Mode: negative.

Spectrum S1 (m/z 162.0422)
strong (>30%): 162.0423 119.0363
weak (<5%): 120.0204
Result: Likely Pterin, Nc1nc(O)c2nccnc2n1 or a close isomer (C6H5N5O, [M-H]-). (p = 0.75). tR 744 s.
Ranked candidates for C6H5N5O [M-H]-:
  Pterin, Nc1nc(O)c2nccnc2n1 0.32
  not listed 0.68
Peak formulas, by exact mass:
  162.0423 = C6H4N5O- (precursor)
  119.0363 = C5H3N4- (loss of HNCO)

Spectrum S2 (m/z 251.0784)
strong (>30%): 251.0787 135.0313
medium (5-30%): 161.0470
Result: [M-H]- of C10H12N4O4, probably Deoxyinosine, O=c1[nH]cnc2c1ncn2C1CC(O)C(CO)O1. Likely class: Purine nucleosides. (p = 0.75). tR 745 s.
Ranked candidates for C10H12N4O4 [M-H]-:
  Deoxyinosine, O=c1[nH]cnc2c1ncn2C1CC(O)C(CO)O1 0.75
  not listed 0.25
Peak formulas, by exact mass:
  251.0787 = C10H11N4O4- (precursor)
  161.0470 = C7H5N4O- (loss of C3H6O3)
  135.0313 = C5H3N4O- from *n1cnc2c(=O)[nH]cnc21

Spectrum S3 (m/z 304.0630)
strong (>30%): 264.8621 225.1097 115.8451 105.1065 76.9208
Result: Tentative composition C10H13ClN5O4-. What was isolated is the M+2 isotope of that ion. tR 747 s.

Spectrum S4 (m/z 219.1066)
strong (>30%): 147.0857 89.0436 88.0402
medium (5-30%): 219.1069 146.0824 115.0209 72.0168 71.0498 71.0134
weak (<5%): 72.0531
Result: [M-H]- of C9H17NO5, probably pantothenic acid, CC(C)(CO)C(O)C(=O)NCCC(=O)O. What was isolated is the M+1 isotope of that ion. (p = 0.89). tR 749 s.

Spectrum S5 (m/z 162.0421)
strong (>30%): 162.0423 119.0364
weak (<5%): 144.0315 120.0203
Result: Likely Pterin, Nc1nc(O)c2nccnc2n1 or a close isomer (C6H5N5O, [M-H]-). (p = 0.75). tR 759 s.
Ranked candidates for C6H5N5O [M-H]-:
  Pterin, Nc1nc(O)c2nccnc2n1 0.32
  not listed 0.68
Peak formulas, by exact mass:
  162.0423 = C6H4N5O- (precursor)
  119.0364 = C5H3N4- (loss of HNCO)

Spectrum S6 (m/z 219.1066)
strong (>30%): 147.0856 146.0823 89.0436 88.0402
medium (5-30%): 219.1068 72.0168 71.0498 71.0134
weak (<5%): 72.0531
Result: [M-H]- of C9H17NO5, probably pantothenic acid, CC(C)(CO)C(O)C(=O)NCCC(=O)O. Likely class: Organooxygen compounds. What was isolated is the M+1 isotope of that ion. (p = 0.89). tR 763 s.

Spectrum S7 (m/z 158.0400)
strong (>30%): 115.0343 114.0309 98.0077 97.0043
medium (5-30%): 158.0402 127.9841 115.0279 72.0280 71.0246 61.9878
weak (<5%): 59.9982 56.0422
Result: Composition C4H5N4O3-; not identified further. What was isolated is the M+1 isotope of that ion. tR 765 s.

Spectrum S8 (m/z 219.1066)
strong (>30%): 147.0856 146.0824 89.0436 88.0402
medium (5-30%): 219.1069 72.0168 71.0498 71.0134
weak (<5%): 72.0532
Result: [M-H]- of C9H17NO5, probably pantothenic acid, CC(C)(CO)C(O)C(=O)NCCC(=O)O. What was isolated is the M+1 isotope of that ion. (p = 0.90). tR 771 s.

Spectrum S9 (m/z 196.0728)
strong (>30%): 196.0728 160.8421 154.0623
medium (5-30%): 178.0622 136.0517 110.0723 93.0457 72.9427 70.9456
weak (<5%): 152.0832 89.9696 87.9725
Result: Tentatively N-Acetylhistidine, CC(=O)NC(Cc1cnc[nH]1)C(=O)O or a related isomer (C8H11N3O3, [M-H]-). (p = 0.51). tR 781 s.
Ranked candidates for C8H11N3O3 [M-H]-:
  N-Acetylhistidine, CC(=O)NC(Cc1cnc[nH]1)C(=O)O 0.43
  not listed 0.57
Peak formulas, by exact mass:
  196.0728 = C8H10N3O3- (precursor)
  178.0622 = C8H8N3O2- (loss of H2O)
  154.0623 = C6H8N3O2- (loss of C2H2O)
  152.0832 = C7H10N3O- (loss of CO2)
  136.0517 = C6H6N3O- (loss of C2H4O2)
  110.0723 = C5H8N3- (loss of C3H2O3)
  93.0457 = C5H5N2- (loss of C3H5NO3)

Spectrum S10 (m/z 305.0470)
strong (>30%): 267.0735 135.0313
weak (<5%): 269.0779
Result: [M+Cl]- of C10H12N4O5, probably Inosine, O=c1nc[nH]c2c1ncn2C1OC(CO)C(O)C1O. What was isolated is the M+2 isotope of that ion. (p = 0.72). tR 783 s.

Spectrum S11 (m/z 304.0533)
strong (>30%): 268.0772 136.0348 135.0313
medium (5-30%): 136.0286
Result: Composition C10H12ClN4O5-; not identified further. What was isolated is the M+1 isotope of that ion. tR 785 s.

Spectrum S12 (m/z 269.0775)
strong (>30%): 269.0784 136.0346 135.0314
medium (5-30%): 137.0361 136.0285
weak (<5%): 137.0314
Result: Mass differences fit C5H8O4 to 137.0361. Fragments with one fitting formula: 135.0314 C5H3N4O-. No formula scored well. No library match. tR 786 s.

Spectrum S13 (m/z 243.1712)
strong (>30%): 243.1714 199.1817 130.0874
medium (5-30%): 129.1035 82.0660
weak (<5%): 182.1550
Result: Likely formula C12H24N2O3 ([M-H]-, ion C12H23N2O3-). (p = 1.00). tR 787 s.
Ranked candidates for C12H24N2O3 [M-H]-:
  Leucylleucine, CC(C)CC(N)C(=O)NC(CC(C)C)C(=O)O 0.30
  H-Leu-Ile-OH, CCC(C)C(NC(=O)C(N)CC(C)C)C(=O)O 0.13
  H-Ile-Leu-OH, CCC(C)C(N)C(=O)NC(CC(C)C)C(=O)O 0.05
  Isoleucylisoleucine, CCC(C)C(N)C(=O)NC(C(=O)O)C(C)CC 0.04
  not listed 0.48
Peak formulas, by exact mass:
  243.1714 = C12H23N2O3- (precursor)
  199.1817 = C11H23N2O- (loss of CO2)
  182.1550 = C11H20NO- (loss of CH3NO2)
  130.0874 = C6H12NO2- (loss of C6H11NO)
  129.1035 = C6H13N2O- (loss of C6H10O2)
  82.0660 = C5H8N- (loss of C7H15NO3)

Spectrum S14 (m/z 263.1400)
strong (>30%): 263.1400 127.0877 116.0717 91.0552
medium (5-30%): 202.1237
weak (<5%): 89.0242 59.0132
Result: Likely Phenylalanylvaline, CC(C)C(NC(=O)C(N)Cc1ccccc1)C(=O)O or a close isomer (C14H20N2O3, [M-H]-). (p = 0.88). tR 787 s.
Ranked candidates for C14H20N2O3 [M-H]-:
  Phenylalanylvaline, CC(C)C(NC(=O)C(N)Cc1ccccc1)C(=O)O 0.88
  not listed 0.12
Peak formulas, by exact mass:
  263.1400 = C14H19N2O3- (precursor)
  202.1237 = C13H16NO- (loss of CH3NO2)
  127.0877 = C6H11N2O- (loss of C8H8O2)
  116.0717 = C5H10NO2- (loss of C9H9NO)
  91.0552 = C7H7- (loss of C7H12N2O3)

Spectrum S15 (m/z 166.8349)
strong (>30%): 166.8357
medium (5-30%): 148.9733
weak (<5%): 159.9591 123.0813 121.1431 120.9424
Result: Reads as inorganic or metal-containing ion. (p = 0.65). tR 789 s.

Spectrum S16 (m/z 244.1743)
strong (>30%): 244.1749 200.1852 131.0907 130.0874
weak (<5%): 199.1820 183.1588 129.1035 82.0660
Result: Composition C12H23N2O3-; not identified further. What was isolated is the M+1 isotope of that ion. tR 791 s.

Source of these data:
Organism: Mus musculus
Acquired on: Thermo Exactive Plus Orbitrap
Run details: genotype: wild type; treatment: cystine starvation plus LPS; time: 9 h; method: HILIC, negative mode; material: bone marrow-derived macrophages; chromatography: HILIC; XBridge BEH Amide (150 x 2.1mm, 2.5um)
Dataset: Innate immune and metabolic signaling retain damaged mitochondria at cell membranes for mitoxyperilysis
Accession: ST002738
